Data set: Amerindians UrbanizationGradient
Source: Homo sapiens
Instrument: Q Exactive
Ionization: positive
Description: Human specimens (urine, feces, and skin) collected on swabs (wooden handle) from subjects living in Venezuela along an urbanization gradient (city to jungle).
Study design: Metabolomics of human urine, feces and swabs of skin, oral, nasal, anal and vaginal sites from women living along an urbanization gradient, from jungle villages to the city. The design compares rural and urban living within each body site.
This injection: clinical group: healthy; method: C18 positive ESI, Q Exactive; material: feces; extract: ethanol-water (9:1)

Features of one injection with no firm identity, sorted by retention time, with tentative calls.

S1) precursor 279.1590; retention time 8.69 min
Peak: 57.070, Intensity: 10 = C4H9+
Peak: 67.055, Intensity: 19 = C5H7+
Peak: 69.070, Intensity: 7 = C5H9+
Peak: 71.086, Intensity: 7 = C5H11+
Peak: 81.070, Intensity: 28 = C6H9+
Peak: 93.070, Intensity: 21 = C7H9+
Peak: 95.086, Intensity: 29 = C7H11+
Peak: 99.044, Intensity: 5 = C5H7O2+
Peak: 107.086, Intensity: 7 = C8H11+
Peak: 109.064, Intensity: 4 = C7H9O+
Peak: 109.101, Intensity: 20 = C8H13+
Peak: 119.086, Intensity: 6 = C9H11+
Peak: 121.101, Intensity: 7
Peak: 123.081, Intensity: 7
Peak: 133.101, Intensity: 7
Peak: 135.117, Intensity: 7
Peak: 149.024, Intensity: 100 = C8H5O3+
Peak: 149.132, Intensity: 5 = C11H17+
Peak: 151.077, Intensity: 5
Peak: 151.112, Intensity: 7 = C10H15O+
Peak: 155.083, Intensity: 5
Peak: 167.897, Intensity: 5
Peak: 201.128, Intensity: 7 = C14H17O+
Peak: 219.102, Intensity: 5 = C13H15O3+
What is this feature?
Ion C16H23O4+, likely [M+H]+ of C16H22O4; structure open. Class: Benzene and substituted derivatives.
Structure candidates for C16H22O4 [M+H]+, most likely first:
- Dibutyl phthalate, CCCCOC(=O)c1ccccc1C(=O)OCCCC 0.30
- Diisobutyl phthalate, CC(C)COC(=O)c1ccccc1C(=O)OCC(C)C 0.06
- other 0.64

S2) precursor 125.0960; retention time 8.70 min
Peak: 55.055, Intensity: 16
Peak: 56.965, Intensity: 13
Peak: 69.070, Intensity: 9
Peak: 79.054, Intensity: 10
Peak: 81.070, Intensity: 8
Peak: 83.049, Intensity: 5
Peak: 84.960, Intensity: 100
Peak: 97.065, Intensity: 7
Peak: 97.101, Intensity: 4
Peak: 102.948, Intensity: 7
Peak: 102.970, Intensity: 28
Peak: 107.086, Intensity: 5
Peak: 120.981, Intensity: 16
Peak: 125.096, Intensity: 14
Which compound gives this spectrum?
Ion formula probably C8H13O+. Possibly formed in the source. Some main peaks are unassigned, so the spectrum may be mixed.

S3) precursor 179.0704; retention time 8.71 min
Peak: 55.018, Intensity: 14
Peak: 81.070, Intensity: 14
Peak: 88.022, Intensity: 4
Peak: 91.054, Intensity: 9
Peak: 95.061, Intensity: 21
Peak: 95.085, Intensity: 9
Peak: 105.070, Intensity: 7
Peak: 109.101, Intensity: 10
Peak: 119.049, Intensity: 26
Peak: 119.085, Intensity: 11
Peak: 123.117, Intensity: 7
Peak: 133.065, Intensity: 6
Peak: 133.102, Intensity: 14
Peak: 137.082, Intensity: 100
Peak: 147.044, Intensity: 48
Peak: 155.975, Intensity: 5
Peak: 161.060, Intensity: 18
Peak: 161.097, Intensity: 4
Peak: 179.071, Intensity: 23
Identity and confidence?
Composition C10H11O3+; not identified further.

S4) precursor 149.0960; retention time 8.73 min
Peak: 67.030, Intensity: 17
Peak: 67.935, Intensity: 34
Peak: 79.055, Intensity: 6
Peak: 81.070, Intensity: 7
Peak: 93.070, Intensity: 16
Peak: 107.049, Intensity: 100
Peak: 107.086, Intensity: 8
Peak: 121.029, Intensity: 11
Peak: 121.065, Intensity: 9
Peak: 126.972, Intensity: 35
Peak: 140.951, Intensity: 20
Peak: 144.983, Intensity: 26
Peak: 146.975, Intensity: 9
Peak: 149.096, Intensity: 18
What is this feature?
Composition C10H13O+; not identified further.

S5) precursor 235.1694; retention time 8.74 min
Peak: 55.055, Intensity: 4 = C4H7+
Peak: 57.070, Intensity: 22 = C4H9+
Peak: 69.034, Intensity: 4 = C4H5O+
Peak: 79.055, Intensity: 4 = C6H7+
Peak: 81.070, Intensity: 10 = C6H9+
Peak: 88.022, Intensity: 6
Peak: 95.049, Intensity: 4 = C6H7O+
Peak: 95.086, Intensity: 18 = C7H11+
Peak: 97.101, Intensity: 5 = C7H13+
Peak: 105.070, Intensity: 5 = C8H9+
Peak: 107.086, Intensity: 6 = C8H11+
Peak: 109.102, Intensity: 15 = C8H13+
Peak: 119.085, Intensity: 4 = C9H11+
Peak: 129.113, Intensity: 4
Peak: 133.101, Intensity: 8
Peak: 147.117, Intensity: 7
Peak: 179.107, Intensity: 25 = C11H15O2+
Peak: 217.196, Intensity: 5
Peak: 235.169, Intensity: 100 = C15H23O2+ (precursor)
What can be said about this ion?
Likely 3,5-Ditert-butyl-4-hydroxybenzaldehyde, CC(C)(C)c1cc(C=O)cc(C(C)(C)C)c1O or a close isomer (C15H22O2, [M+H]+).
Structure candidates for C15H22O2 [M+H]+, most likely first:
- 3,5-Ditert-butyl-4-hydroxybenzaldehyde, CC(C)(C)c1cc(C=O)cc(C(C)(C)C)c1O 0.39
- 3,5-Di-tert-butylsalicylaldehyde, CC(C)(C)c1cc(C=O)c(O)c(C(C)(C)C)c1 0.09
- other 0.52

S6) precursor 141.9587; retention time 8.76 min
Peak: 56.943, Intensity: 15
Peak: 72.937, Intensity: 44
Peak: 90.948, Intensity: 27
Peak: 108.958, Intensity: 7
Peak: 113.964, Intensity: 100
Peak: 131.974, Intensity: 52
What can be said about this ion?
Likely inorganic or metal-containing ion.

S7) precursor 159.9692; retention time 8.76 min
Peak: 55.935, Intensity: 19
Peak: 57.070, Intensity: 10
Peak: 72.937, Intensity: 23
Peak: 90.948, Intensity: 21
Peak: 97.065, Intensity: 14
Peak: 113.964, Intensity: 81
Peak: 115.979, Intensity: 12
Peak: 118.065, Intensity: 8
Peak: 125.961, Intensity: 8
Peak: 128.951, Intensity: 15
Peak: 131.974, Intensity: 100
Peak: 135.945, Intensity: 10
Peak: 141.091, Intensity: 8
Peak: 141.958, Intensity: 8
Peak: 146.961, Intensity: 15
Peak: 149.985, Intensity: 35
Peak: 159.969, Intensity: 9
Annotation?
Likely inorganic or metal-containing ion.

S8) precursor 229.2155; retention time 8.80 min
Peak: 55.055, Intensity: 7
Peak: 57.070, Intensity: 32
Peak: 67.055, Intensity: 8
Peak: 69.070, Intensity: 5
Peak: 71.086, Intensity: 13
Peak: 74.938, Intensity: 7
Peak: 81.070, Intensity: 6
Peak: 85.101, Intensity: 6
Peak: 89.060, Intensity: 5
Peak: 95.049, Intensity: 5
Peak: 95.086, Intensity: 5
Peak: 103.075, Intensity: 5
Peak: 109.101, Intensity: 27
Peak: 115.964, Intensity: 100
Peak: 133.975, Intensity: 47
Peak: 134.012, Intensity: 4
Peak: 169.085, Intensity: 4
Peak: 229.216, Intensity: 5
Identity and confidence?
Composition C14H29O2+; not identified further. Some main peaks are unassigned, so the spectrum may be mixed.

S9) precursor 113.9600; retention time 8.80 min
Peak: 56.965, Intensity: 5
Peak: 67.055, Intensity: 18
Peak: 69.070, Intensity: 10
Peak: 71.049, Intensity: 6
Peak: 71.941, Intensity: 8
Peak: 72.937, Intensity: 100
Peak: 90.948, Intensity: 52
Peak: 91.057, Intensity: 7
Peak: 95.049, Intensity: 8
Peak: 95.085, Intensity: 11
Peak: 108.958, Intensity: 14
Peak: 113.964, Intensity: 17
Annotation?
Likely inorganic or metal-containing ion. A better scan would help confirm this.

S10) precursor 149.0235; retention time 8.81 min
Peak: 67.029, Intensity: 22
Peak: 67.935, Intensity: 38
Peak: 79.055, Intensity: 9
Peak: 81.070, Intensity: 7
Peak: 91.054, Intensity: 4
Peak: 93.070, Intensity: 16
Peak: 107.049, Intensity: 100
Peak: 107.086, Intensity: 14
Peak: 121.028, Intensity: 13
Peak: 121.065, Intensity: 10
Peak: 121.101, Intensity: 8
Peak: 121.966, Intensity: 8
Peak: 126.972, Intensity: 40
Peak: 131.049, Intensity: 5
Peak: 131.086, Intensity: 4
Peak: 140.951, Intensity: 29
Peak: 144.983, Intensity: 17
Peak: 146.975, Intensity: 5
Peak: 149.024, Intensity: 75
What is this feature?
Ion formula probably C8H5O3+. Some main peaks are unassigned, so the spectrum may be mixed.

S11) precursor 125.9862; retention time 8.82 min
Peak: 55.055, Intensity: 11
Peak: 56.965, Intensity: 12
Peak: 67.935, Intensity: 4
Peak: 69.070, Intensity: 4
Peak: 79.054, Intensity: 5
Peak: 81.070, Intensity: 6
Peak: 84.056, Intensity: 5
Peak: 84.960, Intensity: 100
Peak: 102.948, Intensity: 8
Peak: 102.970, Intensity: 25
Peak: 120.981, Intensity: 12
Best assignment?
Probably not a sample metabolite as such: calcium adduct ion, CaC3H4NO2+.

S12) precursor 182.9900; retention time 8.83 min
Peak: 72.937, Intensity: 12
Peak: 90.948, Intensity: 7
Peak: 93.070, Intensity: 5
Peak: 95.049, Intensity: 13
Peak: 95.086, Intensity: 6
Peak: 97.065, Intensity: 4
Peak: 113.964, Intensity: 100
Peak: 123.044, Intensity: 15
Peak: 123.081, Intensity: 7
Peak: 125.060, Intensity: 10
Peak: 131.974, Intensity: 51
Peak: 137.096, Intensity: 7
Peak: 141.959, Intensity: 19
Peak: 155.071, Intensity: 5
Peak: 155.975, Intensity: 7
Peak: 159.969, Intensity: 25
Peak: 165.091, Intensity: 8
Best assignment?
Likely inorganic or metal-containing ion. A better scan would help confirm this.

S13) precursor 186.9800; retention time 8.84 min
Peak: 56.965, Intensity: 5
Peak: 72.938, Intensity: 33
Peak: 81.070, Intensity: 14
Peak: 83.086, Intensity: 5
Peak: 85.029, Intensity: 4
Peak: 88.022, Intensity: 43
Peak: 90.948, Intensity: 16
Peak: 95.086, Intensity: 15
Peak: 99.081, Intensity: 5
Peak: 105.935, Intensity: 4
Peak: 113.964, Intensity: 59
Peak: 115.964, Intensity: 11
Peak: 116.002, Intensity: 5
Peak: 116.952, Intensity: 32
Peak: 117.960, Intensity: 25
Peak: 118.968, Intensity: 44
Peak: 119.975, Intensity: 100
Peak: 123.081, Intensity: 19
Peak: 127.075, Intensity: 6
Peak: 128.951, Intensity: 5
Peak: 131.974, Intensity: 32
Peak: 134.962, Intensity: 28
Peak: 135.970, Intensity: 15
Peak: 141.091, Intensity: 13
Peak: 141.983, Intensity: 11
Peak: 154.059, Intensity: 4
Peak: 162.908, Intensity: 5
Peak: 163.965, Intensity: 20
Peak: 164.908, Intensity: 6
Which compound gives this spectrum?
Likely inorganic or metal-containing ion.

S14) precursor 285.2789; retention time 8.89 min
Peak: 55.055, Intensity: 21 = C4H7+
Peak: 57.070, Intensity: 100 = C4H9+
Peak: 67.055, Intensity: 6 = C5H7+
Peak: 69.070, Intensity: 27 = C5H9+
Peak: 71.050, Intensity: 4 = C4H7O+
Peak: 71.086, Intensity: 75 = C5H11+
Peak: 81.070, Intensity: 27 = C6H9+
Peak: 83.086, Intensity: 23 = C6H11+
Peak: 85.065, Intensity: 5 = C5H9O+
Peak: 85.101, Intensity: 35 = C6H13+
Peak: 89.060, Intensity: 28
Peak: 93.070, Intensity: 7 = C7H9+
Peak: 95.086, Intensity: 34 = C7H11+
Peak: 97.065, Intensity: 7 = C6H9O+
Peak: 97.101, Intensity: 20 = C7H13+
Peak: 103.075, Intensity: 20 = C5H11O2+
Peak: 107.085, Intensity: 6 = C8H11+
Peak: 109.065, Intensity: 5
Peak: 109.101, Intensity: 8 = C8H13+
Peak: 111.080, Intensity: 5 = C7H11O+
Peak: 111.117, Intensity: 5 = C8H15+
Peak: 117.091, Intensity: 10 = C6H13O2+
Peak: 121.101, Intensity: 18
Peak: 123.117, Intensity: 8 = C9H15+
Peak: 125.096, Intensity: 4
Peak: 133.101, Intensity: 5
Peak: 135.117, Intensity: 19
Peak: 147.117, Intensity: 5
Peak: 149.133, Intensity: 5 = C11H17+
Peak: 157.985, Intensity: 4
Peak: 217.112, Intensity: 4
Peak: 253.086, Intensity: 53
Peak: 254.093, Intensity: 6
Peak: 257.247, Intensity: 6 = C16H33O2+
Peak: 285.278, Intensity: 25 = C18H37O2+ (precursor)
Identity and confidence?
Likely stearic acid, CCCCCCCCCCCCCCCCCC(=O)O or a close isomer (C18H36O2, [M+H]+). Class: Fatty Acyls.
Structure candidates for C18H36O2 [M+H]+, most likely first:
- stearic acid, CCCCCCCCCCCCCCCCCC(=O)O 0.25
- ethyl hexadecanoate, CCCCCCCCCCCCCCCC(=O)OCC 0.06
- other 0.69

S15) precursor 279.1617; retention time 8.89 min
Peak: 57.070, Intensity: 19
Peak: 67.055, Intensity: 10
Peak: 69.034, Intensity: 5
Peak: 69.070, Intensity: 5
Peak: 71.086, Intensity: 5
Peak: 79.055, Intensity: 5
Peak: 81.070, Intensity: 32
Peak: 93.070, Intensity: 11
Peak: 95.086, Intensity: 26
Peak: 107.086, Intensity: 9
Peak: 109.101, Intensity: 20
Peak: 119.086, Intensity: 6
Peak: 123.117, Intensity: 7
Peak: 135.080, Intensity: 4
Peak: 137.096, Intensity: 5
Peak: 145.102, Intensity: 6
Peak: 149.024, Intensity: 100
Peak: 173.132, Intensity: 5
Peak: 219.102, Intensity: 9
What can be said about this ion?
Candidate ion formulas, none certain: C13H27O4S+, score 0.53. If right, neutral C13H26O4S, [M+H]+. If C13H27O4S+: main product ions: 173.132 C13H17+, 145.102 C11H13+, 137.096 C9H13O+, 135.080 C9H11O+, 123.117 C9H15+, 119.086 C9H11+, 109.101 C8H13+, 107.086 C8H11+, 95.086 C7H11+, 93.070 C7H9+, 81.070 C6H9+, 79.055 C6H7+, 71.086 C5H11+, 69.070 C5H9+, 69.034 C4H5O+, 67.055 C5H7+, 57.070 C4H9+. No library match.

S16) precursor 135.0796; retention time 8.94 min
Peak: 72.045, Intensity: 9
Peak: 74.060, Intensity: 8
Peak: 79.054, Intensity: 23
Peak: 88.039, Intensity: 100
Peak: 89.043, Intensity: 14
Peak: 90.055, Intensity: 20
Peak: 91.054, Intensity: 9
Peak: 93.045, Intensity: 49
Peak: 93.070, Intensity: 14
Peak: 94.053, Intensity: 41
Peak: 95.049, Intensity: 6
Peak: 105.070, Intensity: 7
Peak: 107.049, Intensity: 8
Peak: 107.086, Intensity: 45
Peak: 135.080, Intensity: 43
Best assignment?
Ion formula probably C9H11O+. Possibly formed in the source. Some main peaks are unassigned, so the spectrum may be mixed.
